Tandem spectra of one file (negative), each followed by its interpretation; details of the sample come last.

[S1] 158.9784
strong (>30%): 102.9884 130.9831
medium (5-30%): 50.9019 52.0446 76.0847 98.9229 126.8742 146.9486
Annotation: Probably not a sample metabolite as such: magnesium adduct ion, MgC3H3O6-. This scan alone may not settle the call. Confidence 0.84. Elutes at 14.0 min. Collision energy 35.

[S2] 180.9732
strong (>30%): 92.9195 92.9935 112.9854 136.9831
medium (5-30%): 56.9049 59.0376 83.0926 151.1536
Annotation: Reads as inorganic or metal-containing ion. Confidence 0.80. Elutes at 14.0 min. Collision energy 35.

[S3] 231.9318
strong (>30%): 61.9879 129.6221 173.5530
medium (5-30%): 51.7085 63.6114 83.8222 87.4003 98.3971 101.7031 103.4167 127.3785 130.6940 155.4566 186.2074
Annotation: Reads as inorganic or metal-containing ion. This scan alone may not settle the call. Confidence 0.78. Elutes at 14.0 min. Collision energy 35.

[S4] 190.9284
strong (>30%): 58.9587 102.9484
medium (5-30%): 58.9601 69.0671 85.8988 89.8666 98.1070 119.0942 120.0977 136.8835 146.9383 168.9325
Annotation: Reads as inorganic or metal-containing ion. Confidence 0.80. Elutes at 14.0 min. Collision energy 35.

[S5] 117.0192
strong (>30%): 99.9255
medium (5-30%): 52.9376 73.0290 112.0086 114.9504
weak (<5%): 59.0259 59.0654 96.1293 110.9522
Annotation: Ion formula probably C4H5O4-. This scan alone may not settle the call. Much of the strong signal is not assigned to this ion. The spectrum may be mixed. Elutes at 14.0 min. Collision energy 35.

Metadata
Sample origin: Vibrio cholerae
Instrument: Thermo Fusion Orbitrap
Study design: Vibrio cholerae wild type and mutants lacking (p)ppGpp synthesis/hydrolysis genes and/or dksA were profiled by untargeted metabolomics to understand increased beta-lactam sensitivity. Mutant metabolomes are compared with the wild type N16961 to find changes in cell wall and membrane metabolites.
Run details: strain: N16961 background; method: rp neg; material: bacterial cells; factor: mutanat; sample source: Bacterial origin
Data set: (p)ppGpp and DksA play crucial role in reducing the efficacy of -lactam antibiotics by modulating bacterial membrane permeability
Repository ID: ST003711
